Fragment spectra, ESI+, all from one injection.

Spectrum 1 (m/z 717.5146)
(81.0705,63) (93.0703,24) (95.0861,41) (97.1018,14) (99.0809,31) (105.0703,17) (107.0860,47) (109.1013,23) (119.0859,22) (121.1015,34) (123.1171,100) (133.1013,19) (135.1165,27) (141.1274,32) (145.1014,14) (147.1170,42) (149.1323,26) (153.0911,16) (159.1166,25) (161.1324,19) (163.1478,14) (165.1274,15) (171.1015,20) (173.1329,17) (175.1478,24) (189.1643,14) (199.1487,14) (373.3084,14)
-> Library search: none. Candidate ion formulas, none certain: C39H73O11+ (score 0.75, explains 91%). Top candidate: [M+H]+ of C39H72O11. Assuming C39H73O11+: fragments: 199.1487 C15H19+, 189.1643 C14H21+, 175.1478 C13H19+, 173.1329 C13H17+, 171.1015 C9H15O3+, 165.1274 C11H17O+, 163.1478 C12H19+, 161.1324 C12H17+, 159.1166 C12H15+, 153.0911 C9H13O2+, 149.1323 C11H17+, 147.1170 C11H15+, 145.1014 C11H13+, 141.1274 C9H17O+, 135.1165 C10H15+, 133.1013 C10H13+, 123.1171 C9H15+, 121.1015 C9H13+, 119.0859 C9H11+, 109.1013 C8H13+, 107.0860 C8H11+, 105.0703 C8H9+, 99.0809 C6H11O+, 97.1018 C7H13+, 95.0861 C7H11+, 93.0703 C7H9+, 81.0705 C6H9+. Retention time: 7.2 min.

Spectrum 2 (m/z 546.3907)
(86.0970,20) [C5H12N+] (104.1074,100) [C5H14NO+] (146.9821,9) [C2H5NaO4P+] (201.8742,3) (238.1394,3) (487.3159,100) [C24H49NaO6P+] (546.3871,22) [precursor]
-> Tentatively Edelfosine, CCCCCCCCCCCCCCCCCCOCC(COP(=O)([O-])OCC[N+](C)(C)C)OC or a related isomer (C27H58NO6P, [M+Na]+). Likely class: Glycerophospholipids. Confidence 0.63. Retention time: 7.2 min.
Structure candidates for C27H58NO6P [M+Na]+, most likely first: Edelfosine, CCCCCCCCCCCCCCCCCCOCC(COP(=O)([O-])OCC[N+](C)(C)C)OC, p=0.63; other, p=0.37

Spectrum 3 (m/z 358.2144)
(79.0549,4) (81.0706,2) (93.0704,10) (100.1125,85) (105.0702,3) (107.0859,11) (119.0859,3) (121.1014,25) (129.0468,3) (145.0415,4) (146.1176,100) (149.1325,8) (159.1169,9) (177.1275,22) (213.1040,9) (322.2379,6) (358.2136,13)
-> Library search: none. Candidate ion formulas, none certain: C18H33NO4P+ (score 0.39, explains 94%). Retention time: 7.3 min.

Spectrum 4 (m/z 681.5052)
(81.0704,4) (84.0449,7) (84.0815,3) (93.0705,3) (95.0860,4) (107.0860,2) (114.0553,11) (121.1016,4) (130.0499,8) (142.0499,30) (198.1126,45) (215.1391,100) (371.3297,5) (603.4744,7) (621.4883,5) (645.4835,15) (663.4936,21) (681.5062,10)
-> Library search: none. Candidate ion formulas, none certain: C38H69N2O8+ (score 0.74, explains 90%). Top candidate: [M+H]+ of C38H68N2O8. Assuming C38H69N2O8+: peaks explained: 663.4936 C38H67N2O7+, 645.4835 C38H65N2O6+, 603.4744 C36H63N2O5+, 215.1391 C10H19N2O3+, 198.1126 C10H16NO3+, 142.0499 C6H8NO3+, 130.0499 C5H8NO3+, 114.0553 C5H8NO2+, 84.0449 C4H6NO+. Retention time: 7.5 min.

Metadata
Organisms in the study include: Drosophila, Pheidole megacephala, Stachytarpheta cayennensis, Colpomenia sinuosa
Instrument: Q Exactive
Sample: material: insect; method: C18 reverse phase, positive mode, Q Exactive; extract: methanol-water (4:1); latitude and longitude as deposited: 21.64 N, 158.07 W
Project: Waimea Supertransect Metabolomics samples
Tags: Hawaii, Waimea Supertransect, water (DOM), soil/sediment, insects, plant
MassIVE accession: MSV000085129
